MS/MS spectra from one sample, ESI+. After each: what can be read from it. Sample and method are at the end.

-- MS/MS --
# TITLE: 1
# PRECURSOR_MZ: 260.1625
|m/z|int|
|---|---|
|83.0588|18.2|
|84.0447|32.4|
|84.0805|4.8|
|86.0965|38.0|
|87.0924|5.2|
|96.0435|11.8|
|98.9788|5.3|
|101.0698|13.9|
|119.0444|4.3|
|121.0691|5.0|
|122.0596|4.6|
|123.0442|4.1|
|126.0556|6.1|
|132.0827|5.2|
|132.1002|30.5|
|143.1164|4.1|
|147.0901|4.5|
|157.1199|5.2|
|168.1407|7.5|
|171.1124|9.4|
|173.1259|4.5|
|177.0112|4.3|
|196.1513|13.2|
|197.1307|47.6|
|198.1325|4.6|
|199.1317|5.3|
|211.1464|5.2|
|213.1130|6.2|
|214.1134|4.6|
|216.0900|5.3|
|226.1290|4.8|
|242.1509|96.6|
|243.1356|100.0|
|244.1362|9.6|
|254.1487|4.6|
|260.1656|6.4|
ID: Composition C11H22N3O4+; not identified further. This scan alone may not settle the call. RT = 0.5 min

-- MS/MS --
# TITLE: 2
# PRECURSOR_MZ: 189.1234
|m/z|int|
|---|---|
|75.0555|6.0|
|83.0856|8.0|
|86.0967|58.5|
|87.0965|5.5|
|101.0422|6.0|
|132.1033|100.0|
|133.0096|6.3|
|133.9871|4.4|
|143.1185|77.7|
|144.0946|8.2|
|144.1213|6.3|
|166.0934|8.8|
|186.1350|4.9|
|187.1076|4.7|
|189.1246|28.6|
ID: Ion C8H17N2O3+, likely [M+H]+ of C8H16N2O3; structure open. Likely class: Carboxylic acids and derivatives. This scan alone may not settle the call. RT = 0.6 min.
Fragment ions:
75.0555 = C2H7N2O+
83.0856 = C6H11+
86.0967 = C5H12N+
143.1185 = C7H15N2O+ loss of CH2O2
189.1246 = precursor
Structure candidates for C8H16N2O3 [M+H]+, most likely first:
Gly-Ile, CCC(C)C(NC(=O)CN)C(=O)O, p=0.15
something else, p=0.85

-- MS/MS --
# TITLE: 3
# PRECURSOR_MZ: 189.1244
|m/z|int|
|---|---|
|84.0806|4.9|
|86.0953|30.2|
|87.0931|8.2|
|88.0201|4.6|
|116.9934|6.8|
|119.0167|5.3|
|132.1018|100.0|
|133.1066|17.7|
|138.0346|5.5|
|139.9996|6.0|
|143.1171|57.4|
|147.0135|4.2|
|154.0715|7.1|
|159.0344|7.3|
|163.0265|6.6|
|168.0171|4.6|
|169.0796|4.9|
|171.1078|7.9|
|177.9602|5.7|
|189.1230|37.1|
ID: Ion C8H17N2O3+, likely [M+H]+ of C8H16N2O3; structure open. Likely class: Carboxylic acids and derivatives. This scan alone may not settle the call. RT = 0.6 min.
Fragment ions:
84.0806 = C5H10N+
86.0953 = C5H12N+
132.1018 = C6H14NO2+ loss of C2H3NO
143.1171 = C7H15N2O+ loss of CH2O2
189.1230 = precursor
Structure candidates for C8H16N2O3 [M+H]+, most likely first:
Gly-Ile, CCC(C)C(NC(=O)CN)C(=O)O, p=0.14
Gly-Leu, CC(C)CC(NC(=O)CN)C(=O)O, p=0.11
something else, p=0.75

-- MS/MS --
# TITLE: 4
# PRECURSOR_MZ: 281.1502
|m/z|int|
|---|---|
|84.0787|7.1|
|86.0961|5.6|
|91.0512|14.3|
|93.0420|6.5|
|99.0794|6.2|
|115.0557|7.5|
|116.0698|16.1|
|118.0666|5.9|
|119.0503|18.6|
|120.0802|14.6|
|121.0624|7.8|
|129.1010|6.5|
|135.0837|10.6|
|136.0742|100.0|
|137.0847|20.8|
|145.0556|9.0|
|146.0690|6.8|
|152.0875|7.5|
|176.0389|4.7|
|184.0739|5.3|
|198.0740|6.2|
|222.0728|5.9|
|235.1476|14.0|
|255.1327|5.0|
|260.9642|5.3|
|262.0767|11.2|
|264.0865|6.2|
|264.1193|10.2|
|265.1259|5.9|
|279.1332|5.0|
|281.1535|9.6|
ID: Ion formula probably C14H21N2O4+. This scan alone may not settle the call. RT = 0.6 min

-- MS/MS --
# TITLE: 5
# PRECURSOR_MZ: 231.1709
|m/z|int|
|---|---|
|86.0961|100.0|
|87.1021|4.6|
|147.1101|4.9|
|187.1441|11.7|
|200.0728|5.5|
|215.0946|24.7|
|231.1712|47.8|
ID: Ion C11H23N2O3+, likely [M+H]+ of C11H22N2O3; structure open. Likely class: Carboxylic acids and derivatives. This scan alone may not settle the call. RT = 0.7 min.
Fragment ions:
86.0961 = C5H12N+
187.1441 = C9H19N2O2+ loss of C2H4O
231.1712 = precursor

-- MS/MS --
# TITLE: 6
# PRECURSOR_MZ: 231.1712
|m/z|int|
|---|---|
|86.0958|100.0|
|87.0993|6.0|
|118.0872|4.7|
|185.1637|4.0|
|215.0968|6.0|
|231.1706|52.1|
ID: Tentatively H-Ile-Val-OH, CCC(C)C(N)C(=O)NC(C(=O)O)C(C)C or a related isomer (C11H22N2O3, [M+H]+). Likely class: Carboxylic acids and derivatives. RT = 0.7 min.
Fragment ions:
86.0958 = C5H12N+
118.0872 = C5H12NO2+
185.1637 = C10H21N2O+ loss of CH2O2
231.1706 = precursor
Structure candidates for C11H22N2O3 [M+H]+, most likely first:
H-Ile-Val-OH, CCC(C)C(N)C(=O)NC(C(=O)O)C(C)C, p=0.51
Leucylvaline, CC(C)CC(N)C(=O)NC(C(=O)O)C(C)C, p=0.06
something else, p=0.43

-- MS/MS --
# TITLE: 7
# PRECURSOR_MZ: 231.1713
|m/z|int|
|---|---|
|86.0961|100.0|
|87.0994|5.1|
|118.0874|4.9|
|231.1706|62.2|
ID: Tentatively H-Ile-Val-OH, CCC(C)C(N)C(=O)NC(C(=O)O)C(C)C or a related isomer (C11H22N2O3, [M+H]+). Likely class: Carboxylic acids and derivatives. RT = 0.7 min.
Fragment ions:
86.0961 = C5H12N+
231.1706 = precursor
Structure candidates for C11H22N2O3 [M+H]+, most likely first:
H-Ile-Val-OH, CCC(C)C(N)C(=O)NC(C(=O)O)C(C)C, p=0.51
Leucylvaline, CC(C)CC(N)C(=O)NC(C(=O)O)C(C)C, p=0.06
something else, p=0.43

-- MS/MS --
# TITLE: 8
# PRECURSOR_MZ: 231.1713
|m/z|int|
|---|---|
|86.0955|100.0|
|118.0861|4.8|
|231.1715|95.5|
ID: Tentatively H-Ile-Val-OH, CCC(C)C(N)C(=O)NC(C(=O)O)C(C)C or a related isomer (C11H22N2O3, [M+H]+). Likely class: Carboxylic acids and derivatives. RT = 0.7 min.
Fragment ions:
86.0955 = C5H12N+
118.0861 = C5H12NO2+
231.1715 = precursor
Structure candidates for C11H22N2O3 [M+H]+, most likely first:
H-Ile-Val-OH, CCC(C)C(N)C(=O)NC(C(=O)O)C(C)C, p=0.51
Leucylvaline, CC(C)CC(N)C(=O)NC(C(=O)O)C(C)C, p=0.06
something else, p=0.43

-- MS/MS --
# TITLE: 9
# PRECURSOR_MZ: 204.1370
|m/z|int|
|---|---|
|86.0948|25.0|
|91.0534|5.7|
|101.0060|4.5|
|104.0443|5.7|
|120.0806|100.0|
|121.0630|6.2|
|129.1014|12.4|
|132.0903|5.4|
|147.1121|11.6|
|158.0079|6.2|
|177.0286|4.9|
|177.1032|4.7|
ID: Low-mass fragments fit 120.0806 C8H10N+, 91.0534 C7H7+. Possible markers: 120.0806 (phenylalanine immonium). Formula candidates: C13H18NO+, score 0.17. RT = 0.7 min

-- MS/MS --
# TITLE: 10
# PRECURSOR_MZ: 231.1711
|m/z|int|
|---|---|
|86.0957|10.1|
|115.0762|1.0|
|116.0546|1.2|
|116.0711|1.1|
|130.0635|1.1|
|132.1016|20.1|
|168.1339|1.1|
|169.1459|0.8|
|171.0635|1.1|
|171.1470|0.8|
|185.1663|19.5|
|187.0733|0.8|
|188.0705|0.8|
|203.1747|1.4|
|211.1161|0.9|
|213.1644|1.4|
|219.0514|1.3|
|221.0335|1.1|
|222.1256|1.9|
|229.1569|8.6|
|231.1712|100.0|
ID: Ion C11H23N2O3+, likely [M+H]+ of C11H22N2O3; structure open. Likely class: Carboxylic acids and derivatives. This scan alone may not settle the call. RT = 0.8 min.
Fragment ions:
86.0957 = C5H12N+
115.0762 = C6H11O2+
116.0711 = C5H10NO2+
132.1016 = C6H14NO2+ loss of C5H9NO
203.1747 = C10H23N2O2+ loss of CO
231.1712 = precursor
Structure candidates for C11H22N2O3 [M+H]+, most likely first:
Valylleucine, CC(C)CC(NC(=O)C(N)C(C)C)C(=O)O, p=0.23
ValylIsoleucine, CCC(C)C(NC(=O)C(N)C(C)C)C(=O)O, p=0.10
Leucylvaline, CC(C)CC(N)C(=O)NC(C(=O)O)C(C)C, p=0.04
something else, p=0.63

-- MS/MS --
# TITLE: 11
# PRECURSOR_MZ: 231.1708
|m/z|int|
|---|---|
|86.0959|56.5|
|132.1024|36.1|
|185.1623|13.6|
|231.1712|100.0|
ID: Ion C11H23N2O3+, likely [M+H]+ of C11H22N2O3; structure open. Likely class: Carboxylic acids and derivatives. RT = 0.8 min.
Fragment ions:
86.0959 = C5H12N+
132.1024 = C6H14NO2+ loss of C5H9NO
231.1712 = precursor
Structure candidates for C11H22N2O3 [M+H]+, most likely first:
Valylleucine, CC(C)CC(NC(=O)C(N)C(C)C)C(=O)O, p=0.25
ValylIsoleucine, CCC(C)C(NC(=O)C(N)C(C)C)C(=O)O, p=0.11
Leucylvaline, CC(C)CC(N)C(=O)NC(C(=O)O)C(C)C, p=0.04
something else, p=0.60

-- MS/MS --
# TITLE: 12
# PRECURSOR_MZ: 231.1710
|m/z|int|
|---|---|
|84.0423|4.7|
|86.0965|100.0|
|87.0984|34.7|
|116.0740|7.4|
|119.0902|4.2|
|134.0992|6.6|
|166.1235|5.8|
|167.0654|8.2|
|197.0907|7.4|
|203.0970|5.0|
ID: Ion C11H23N2O3+, likely [M+H]+ of C11H22N2O3; structure open. Likely class: Carboxylic acids and derivatives. This scan alone may not settle the call. RT = 0.9 min.
Fragment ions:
86.0965 = C5H12N+
166.1235 = C10H16NO+ loss of CH7NO2

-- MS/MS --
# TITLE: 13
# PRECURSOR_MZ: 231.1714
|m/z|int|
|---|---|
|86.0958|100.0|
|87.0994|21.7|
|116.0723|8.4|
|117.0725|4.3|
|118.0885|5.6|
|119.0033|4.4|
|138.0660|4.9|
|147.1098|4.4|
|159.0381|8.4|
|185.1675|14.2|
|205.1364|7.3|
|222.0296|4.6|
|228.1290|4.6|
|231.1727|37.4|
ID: Ion C11H23N2O3+, likely [M+H]+ of C11H22N2O3; structure open. Likely class: Carboxylic acids and derivatives. This scan alone may not settle the call. RT = 0.9 min.
Fragment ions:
86.0958 = C5H12N+
231.1727 = precursor
Structure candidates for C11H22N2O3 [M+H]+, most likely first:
CCCCNCC(=O)NC(C(=O)O)C(C)C, p=0.30
H-Ile-Val-OH, CCC(C)C(N)C(=O)NC(C(=O)O)C(C)C, p=0.03
Valylleucine, CC(C)CC(NC(=O)C(N)C(C)C)C(=O)O, p=0.03
something else, p=0.64

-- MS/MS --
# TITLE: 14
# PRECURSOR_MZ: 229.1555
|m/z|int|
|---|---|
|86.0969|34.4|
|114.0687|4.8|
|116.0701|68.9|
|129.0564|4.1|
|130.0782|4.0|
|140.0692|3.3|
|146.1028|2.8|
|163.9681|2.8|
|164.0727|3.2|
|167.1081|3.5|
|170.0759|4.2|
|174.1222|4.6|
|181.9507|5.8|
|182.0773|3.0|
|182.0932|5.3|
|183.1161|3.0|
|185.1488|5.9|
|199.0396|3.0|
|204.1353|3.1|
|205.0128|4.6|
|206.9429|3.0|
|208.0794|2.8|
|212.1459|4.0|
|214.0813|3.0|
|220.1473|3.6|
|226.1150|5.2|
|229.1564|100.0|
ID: Low-mass fragments fit 116.0701 C5H10NO2+, 86.0969 C5H12N+. Possible markers: 86.0969 (leucine or isoleucine immonium). Formula candidates: C11H21N2O3+, score 0.22. RT = 0.9 min

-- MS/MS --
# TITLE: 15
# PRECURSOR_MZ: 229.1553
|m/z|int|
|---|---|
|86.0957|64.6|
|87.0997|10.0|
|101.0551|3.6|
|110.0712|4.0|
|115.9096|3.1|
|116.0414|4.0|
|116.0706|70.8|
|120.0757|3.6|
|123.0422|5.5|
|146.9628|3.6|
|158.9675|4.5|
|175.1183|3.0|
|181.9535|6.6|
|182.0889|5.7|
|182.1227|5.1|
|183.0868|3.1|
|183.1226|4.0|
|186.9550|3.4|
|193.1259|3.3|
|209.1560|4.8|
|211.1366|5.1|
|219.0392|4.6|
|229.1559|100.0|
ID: Ion C11H21N2O3+, likely [M+H]+ of C11H20N2O3; structure open. Likely class: Carboxylic acids and derivatives. This scan alone may not settle the call. RT = 0.9 min.
Fragment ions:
86.0957 = C5H12N+
116.0706 = C5H10NO2+
229.1559 = precursor
Structure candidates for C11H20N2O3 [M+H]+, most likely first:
Leucylproline, CC(C)CC(N)C(=O)N1CCCC1C(=O)O, p=0.32
H-Ile-Pro-OH, CCC(C)C(N)C(=O)N1CCCC1C(=O)O, p=0.13
something else, p=0.55

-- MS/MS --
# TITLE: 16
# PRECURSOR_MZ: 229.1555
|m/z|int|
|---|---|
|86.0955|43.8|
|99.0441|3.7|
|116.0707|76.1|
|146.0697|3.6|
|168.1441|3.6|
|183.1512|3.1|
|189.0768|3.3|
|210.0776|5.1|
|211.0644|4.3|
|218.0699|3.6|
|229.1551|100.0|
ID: Ion C11H21N2O3+, likely [M+H]+ of C11H20N2O3; structure open. Likely class: Carboxylic acids and derivatives. This scan alone may not settle the call. RT = 1.0 min.
Fragment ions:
86.0955 = C5H12N+
99.0441 = C5H7O2+
116.0707 = C5H10NO2+
229.1551 = precursor
Structure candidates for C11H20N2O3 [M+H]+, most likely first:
H-Ile-Pro-OH, CCC(C)C(N)C(=O)N1CCCC1C(=O)O, p=0.16
Leucylproline, CC(C)CC(N)C(=O)N1CCCC1C(=O)O, p=0.12
something else, p=0.72
